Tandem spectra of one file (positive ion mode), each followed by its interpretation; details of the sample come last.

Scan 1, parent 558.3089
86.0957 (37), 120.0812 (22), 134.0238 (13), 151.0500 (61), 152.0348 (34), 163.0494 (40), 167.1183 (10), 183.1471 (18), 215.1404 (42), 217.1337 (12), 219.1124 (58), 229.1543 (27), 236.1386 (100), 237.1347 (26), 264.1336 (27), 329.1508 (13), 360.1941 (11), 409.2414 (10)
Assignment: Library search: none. No confident formula. Small ions: 120.0812 C8H10N+, 86.0957 C5H12N+. Commonly read as 120.0812 (phenylalanine immonium), 86.0957 (leucine or isoleucine immonium), though other structures fit. Observed at 3.0 min.

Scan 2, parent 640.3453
116.0702 (23, C5H10NO2+), 154.1221 (14, C9H16NO+), 174.0638 (15), 183.1483 (35, C10H19N2O+), 192.0769 (62, C9H10N3O2+), 211.1436 (60, C11H19N2O2+), 220.0701 (68, C10H10N3O3+), 229.1556 (14, C11H21N2O3+), 263.1386 (12, C14H19N2O3+), 287.1475 (100), 288.1523 (24), 315.1427 (44), 326.2071 (67), 327.2105 (18), 360.1925 (79), 361.1942 (11), 412.1984 (69, C21H26N5O4+), 525.2793 (15)
Assignment: Ion C32H46N7O7+, likely [M+H]+ of C32H45N7O7; structure open. Confidence 0.79. Observed at 3.3 min.

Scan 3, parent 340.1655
86.0960 (12, C5H12N+), 107.0481 (14, C7H7O+), 116.0703 (51, C5H10NO2+), 137.0703 (5, C7H9N2O+), 150.1069 (4), 167.0742 (6), 168.0524 (14), 185.1077 (21, C12H13N2+), 194.1170 (5, C11H16NO2+), 195.0897 (8, C13H11N2+), 212.1172 (57, C13H14N3+), 213.1226 (11), 219.0993 (10), 233.1189 (8), 234.1245 (60), 323.1601 (6), 325.2048 (11), 340.1638 (100, C19H22N3O3+ (precursor))
Assignment: Ion C19H22N3O3+, likely [M+H]+ of C19H21N3O3; structure open. This scan alone may not settle the call. Confidence 0.76. Observed at 2.9 min.

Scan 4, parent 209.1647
86.0932 (29), 115.0047 (9), 115.1115 (100, C7H15O+ (loss of C5H6N2)), 131.0001 (10), 134.0888 (10), 138.0909 (11, C8H12NO+ (loss of C4H9N)), 142.0729 (16), 153.1032 (20, C8H13N2O+ (loss of C4H8)), 154.0690 (9), 154.0863 (9), 154.1051 (10), 161.9890 (10), 162.0927 (12), 173.1507 (12), 179.1543 (16, C11H19N2+ (loss of CH2O)), 191.1637 (48), 192.1373 (17, C12H18NO+ (loss of NH3)), 209.1643 (81, C12H21N2O+ (precursor))
Assignment: Ion C12H21N2O+, likely [M+H]+ of C12H20N2O; structure open. This scan alone may not settle the call. Confidence 0.75. Observed at 3.1 min.

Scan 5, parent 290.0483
110.0713 (8), 116.0694 (13), 132.0434 (4, C8H6NO+), 171.0247 (8, C11H7S+), 182.0602 (6, C12H8NO+), 186.0558 (4, C11H8NO2+), 188.9967 (5), 199.0212 (10, C12H7OS+ (loss of C2H5NO3)), 210.0534 (21, C13H8NO2+ (loss of CH4O2S)), 211.0656 (8), 216.0118 (52, C11H6NO2S+ (loss of C3H6O2)), 217.0142 (10), 223.1530 (6), 227.0172 (14, C13H7O2S+ (loss of CH5NO2)), 244.0439 (96, C13H10NO2S+ (loss of CH2O2)), 245.0408 (9), 246.0389 (8), 290.0485 (100, C14H12NO4S+ (precursor))
Assignment: Ion C14H12NO4S+, likely [M+H]+ of C14H11NO4S; structure open. This scan alone may not settle the call. Confidence 0.90. Observed at 3.2 min.

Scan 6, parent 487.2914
86.0959 (10, C5H12N+), 105.0684 (12, C8H9+), 117.0573 (8), 120.0801 (12, C8H10N+), 130.0639 (9, C9H8N+), 132.0805 (28, C9H10N+), 188.1439 (56, C13H18N+), 189.1504 (6), 215.1396 (100, C10H19N2O3+), 216.1413 (11), 229.1356 (13), 245.1625 (17), 272.1582 (6, C12H22N3O4+), 273.1591 (47, C16H21N2O2+), 274.1618 (7), 374.2073 (43), 375.2129 (9), 487.2909 (43, C26H39N4O5+ (precursor))
Assignment: Ion formula probably C26H39N4O5+. Confidence 0.53. Observed at 3.0 min.

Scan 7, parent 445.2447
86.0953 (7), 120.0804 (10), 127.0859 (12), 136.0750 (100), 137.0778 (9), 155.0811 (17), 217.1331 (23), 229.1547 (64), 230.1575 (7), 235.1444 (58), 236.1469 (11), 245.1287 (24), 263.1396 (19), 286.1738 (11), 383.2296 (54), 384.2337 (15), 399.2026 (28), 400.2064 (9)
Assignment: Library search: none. Ranked ion formulas (unconfirmed): C23H33N4O5+ 0.11. Losses from the precursor: C2H6O to 399.2026. Small ions: 86.0953 C5H12N+. Observed at 2.8 min.

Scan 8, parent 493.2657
138.0535 (5, C7H8NO2+), 154.1223 (7, C9H16NO+), 194.1174 (100, C11H16NO2+), 195.1209 (11), 215.1382 (10, C10H19N2O3+), 223.1441 (64, C12H19N2O2+), 224.1470 (8), 229.1547 (7, C11H21N2O3+), 251.1383 (11, C13H19N2O3+), 269.1488 (19, C13H21N2O4+), 279.1342 (96, C14H19N2O4+), 280.1374 (14), 348.1918 (24), 349.1991 (6), 376.1871 (28, C19H26N3O5+), 377.1887 (7), 447.2628 (13, C23H35N4O5+ (loss of CH2O2)), 493.2645 (15, C24H37N4O7+ (precursor))
Assignment: Ion C24H37N4O7+, likely [M+H]+ of C24H36N4O7; structure open. Confidence 0.87. Observed at 3.1 min.

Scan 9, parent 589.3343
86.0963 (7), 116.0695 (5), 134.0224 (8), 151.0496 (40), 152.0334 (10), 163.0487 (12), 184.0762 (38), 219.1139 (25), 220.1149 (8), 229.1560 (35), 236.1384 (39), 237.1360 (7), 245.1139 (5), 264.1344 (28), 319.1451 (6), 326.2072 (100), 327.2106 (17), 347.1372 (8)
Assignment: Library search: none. No confident formula. Small ions: 116.0695 C5H10NO2+, 86.0963 C5H12N+. Observed at 3.0 min.

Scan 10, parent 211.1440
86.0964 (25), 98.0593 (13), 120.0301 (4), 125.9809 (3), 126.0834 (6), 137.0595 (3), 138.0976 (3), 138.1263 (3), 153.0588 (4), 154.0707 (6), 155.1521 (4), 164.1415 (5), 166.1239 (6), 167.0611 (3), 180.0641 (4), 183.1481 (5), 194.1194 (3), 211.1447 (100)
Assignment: [M+H]+ of C11H18N2O2; a weak lead is Cyclo(proline-leucine), CC(C)CC1NC(=O)C2CCCN2C1=O or something close to it. Observed at 3.2 min.

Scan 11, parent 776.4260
86.0966 (16, C5H12N+), 120.0798 (16, C8H10N+), 169.1332 (20, C9H17N2O+), 183.1516 (10), 195.1136 (12, C10H15N2O2+), 197.1289 (21, C10H17N2O2+), 215.1397 (12, C10H19N2O3+), 217.1329 (19, C13H17N2O+), 229.1542 (11, C11H21N2O3+), 230.1150 (23), 244.1283 (13), 245.1141 (100), 246.1171 (13), 296.1982 (12), 583.3249 (14), 626.3519 (13), 725.4172 (30), 726.4155 (11)
Assignment: Ion formula probably C37H58N7O11+. Confidence 0.56. Observed at 2.8 min.

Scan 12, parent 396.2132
126.0545 (3), 140.0693 (12, C7H10NO2+), 154.0832 (3), 154.1219 (24, C9H16NO+), 155.1259 (4), 182.1174 (3), 194.1174 (27, C11H16NO2+), 223.1445 (100, C12H19N2O2+), 224.1488 (12), 236.1404 (7), 251.1389 (17, C13H19N2O3+), 269.1498 (27, C13H21N2O4+), 270.1528 (4), 279.1348 (51, C14H19N2O4+), 280.1399 (8), 350.2068 (16, C18H28N3O4+ (loss of CH2O2)), 378.2079 (3), 396.2131 (22, C19H30N3O6+ (precursor))
Assignment: Ion C19H30N3O6+, likely [M+H]+ of C19H29N3O6; structure open. Likely class: Carboxylic acids and derivatives. Confidence 0.76. Observed at 3.0 min.

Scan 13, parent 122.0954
99.0188 (15), 105.0450 (9), 105.0693 (100, C8H9+ (loss of NH3)), 122.0959 (47, C8H12N+ (precursor))
Assignment: Ion formula probably C8H12N+. Confidence 0.74. Observed at 3.1 min.

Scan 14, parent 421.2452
151.1225 (64, C9H15N2+), 152.1252 (4), 169.1337 (3), 179.1174 (13, C10H15N2O+), 207.1130 (100, C11H15N2O2+), 208.1151 (12), 215.1389 (68, C10H19N2O3+), 216.1420 (6)
Assignment: Ion C21H33N4O5+, likely [M+H]+ of C21H32N4O5; structure open. Confidence 0.84. Observed at 2.9 min.

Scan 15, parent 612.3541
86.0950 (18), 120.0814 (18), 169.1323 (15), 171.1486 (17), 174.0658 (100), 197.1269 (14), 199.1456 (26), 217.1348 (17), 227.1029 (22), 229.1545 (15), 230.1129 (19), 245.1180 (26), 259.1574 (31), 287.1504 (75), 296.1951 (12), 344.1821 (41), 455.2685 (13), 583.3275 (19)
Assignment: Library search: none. No confident formula. Small ions: 86.0950 C5H12N+. Commonly read as 86.0950 (leucine or isoleucine immonium), though other structures fit. Observed at 2.9 min.

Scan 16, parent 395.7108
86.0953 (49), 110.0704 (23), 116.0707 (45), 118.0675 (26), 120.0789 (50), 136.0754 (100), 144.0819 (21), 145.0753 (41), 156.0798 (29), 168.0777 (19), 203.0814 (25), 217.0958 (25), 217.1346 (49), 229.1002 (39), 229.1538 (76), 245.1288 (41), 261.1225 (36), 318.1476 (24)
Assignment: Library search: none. No confident formula. Small ions: 116.0707 C5H10NO2+, 86.0953 C5H12N+. Commonly read as 86.0953 (leucine or isoleucine immonium), though other structures fit. Observed at 2.7 min.

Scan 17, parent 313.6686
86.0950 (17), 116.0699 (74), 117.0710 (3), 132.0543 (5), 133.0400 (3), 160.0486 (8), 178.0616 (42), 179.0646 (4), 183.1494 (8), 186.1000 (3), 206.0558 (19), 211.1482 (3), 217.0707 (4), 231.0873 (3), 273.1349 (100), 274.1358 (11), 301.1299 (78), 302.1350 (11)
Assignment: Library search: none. No confident formula. Small ions: 86.0950 C5H12N+. Commonly read as 86.0950 (leucine or isoleucine immonium), though other structures fit. Observed at 3.1 min.

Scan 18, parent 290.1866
86.0965 (5, C5H12N+), 110.0710 (9, C5H8N3+), 116.0694 (12, C5H10NO2+), 117.0700 (4), 137.0701 (4, C7H9N2O+), 148.0853 (5, C8H10N3+), 164.0793 (3), 176.0796 (7, C9H10N3O+), 204.0762 (4, C10H10N3O2+ (loss of C6H14)), 205.0828 (5), 223.1546 (5), 247.1332 (13), 248.1395 (42, C13H18N3O2+ (loss of C3H6)), 249.1378 (6), 251.1135 (3), 252.1510 (3), 262.1914 (3, C15H24N3O+ (loss of CO)), 290.1870 (100, C16H24N3O2+ (precursor))
Assignment: Ion formula probably C16H24N3O2+. This scan alone may not settle the call. Confidence 0.71. Observed at 3.3 min.

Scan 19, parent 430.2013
125.1062 (6, C7H13N2+), 126.0530 (8, C6H8NO2+), 130.0686 (7, C6H12NS+), 174.0574 (46, C7H12NO2S+), 176.0723 (8, C7H14NO2S+), 180.0996 (21), 181.1052 (7), 200.1037 (7), 202.0540 (18, C8H12NO3S+), 215.1460 (6, C12H23OS+), 229.1530 (100, C11H21N2O3+), 230.1599 (7), 240.1675 (7), 271.1091 (7, C12H19N2O3S+), 299.1153 (17), 315.1761 (6), 327.1722 (18), 393.2471 (7)
Assignment: Ion C19H32N3O6S+, likely [M+H]+ of C19H31N3O6S; structure open. This scan alone may not settle the call. Confidence 0.84. Observed at 2.9 min.

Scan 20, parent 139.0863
95.0646 (16), 96.0677 (9), 97.9806 (18), 109.0774 (8, C6H9N2+ (loss of CH2O)), 121.0760 (28, C7H9N2+ (loss of H2O)), 122.0715 (10), 139.0864 (100, C7H11N2O+ (precursor))
Assignment: Ion C7H11N2O+, likely [M+H]+ of C7H10N2O; structure open. This scan alone may not settle the call. Confidence 0.87. Observed at 3.2 min.

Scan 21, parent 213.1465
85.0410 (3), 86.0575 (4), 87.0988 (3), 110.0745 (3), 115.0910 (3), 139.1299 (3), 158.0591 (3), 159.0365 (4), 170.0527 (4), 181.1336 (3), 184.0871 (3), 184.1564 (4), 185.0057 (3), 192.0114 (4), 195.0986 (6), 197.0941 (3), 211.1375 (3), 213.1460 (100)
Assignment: Ion formula probably C10H22NaO3+. Another ion of the same compound would help confirm this. Observed at 3.1 min.

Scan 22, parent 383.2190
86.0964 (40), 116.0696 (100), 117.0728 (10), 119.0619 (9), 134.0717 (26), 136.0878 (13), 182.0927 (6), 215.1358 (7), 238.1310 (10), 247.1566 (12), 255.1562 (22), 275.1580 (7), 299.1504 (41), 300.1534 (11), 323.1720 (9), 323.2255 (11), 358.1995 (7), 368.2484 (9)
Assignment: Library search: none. No confident formula. Small ions: 116.0696 C5H10NO2+, 86.0964 C5H12N+. Commonly read as 86.0964 (leucine or isoleucine immonium), though other structures fit. Observed at 2.7 min.

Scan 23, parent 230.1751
86.0956 (83, C5H12N+), 87.0987 (6), 99.0819 (11), 100.0828 (4), 125.0693 (4), 132.1008 (100, C6H14NO2+ (loss of C6H10O)), 133.1049 (10), 153.1020 (4), 181.0393 (3), 181.0978 (24), 182.0930 (3), 184.1668 (15), 185.1745 (2), 212.1047 (4), 212.1484 (2), 216.0871 (3), 217.1022 (2), 230.1759 (10, C12H24NO3+ (precursor))
Assignment: Ion C12H24NO3+, likely [M+H]+ of C12H23NO3; structure open. This scan alone may not settle the call. Confidence 0.92. Observed at 3.2 min.

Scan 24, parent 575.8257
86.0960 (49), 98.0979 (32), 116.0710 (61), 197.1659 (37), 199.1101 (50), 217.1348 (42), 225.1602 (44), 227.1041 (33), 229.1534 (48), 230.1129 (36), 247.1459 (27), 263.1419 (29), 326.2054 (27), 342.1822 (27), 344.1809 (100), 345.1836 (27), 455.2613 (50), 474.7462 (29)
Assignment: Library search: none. No confident formula. Small ions: 116.0710 C5H10NO2+, 98.0979 C6H12N+, 86.0960 C5H12N+. Commonly read as 86.0960 (leucine or isoleucine immonium), though other structures fit. Observed at 3.1 min.

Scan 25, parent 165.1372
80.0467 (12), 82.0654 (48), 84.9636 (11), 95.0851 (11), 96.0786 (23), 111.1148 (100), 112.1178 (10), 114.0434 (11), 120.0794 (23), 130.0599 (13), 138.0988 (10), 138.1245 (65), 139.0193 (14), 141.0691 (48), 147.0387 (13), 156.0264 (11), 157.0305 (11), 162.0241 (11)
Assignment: Ion formula probably C10H17N2+. This scan alone may not settle the call. Some main peaks are unassigned, so the spectrum may be mixed. Observed at 3.3 min.

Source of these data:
Organism: Escherichia coli
MS platform: maXis 4G
This injection: extract: solid-phase extraction, methanol eluate; material: culture supernatant; medium: tryptic soy broth
Title: AMG Bloom Attack
Keywords: bacteria, cultures, bloom
MassIVE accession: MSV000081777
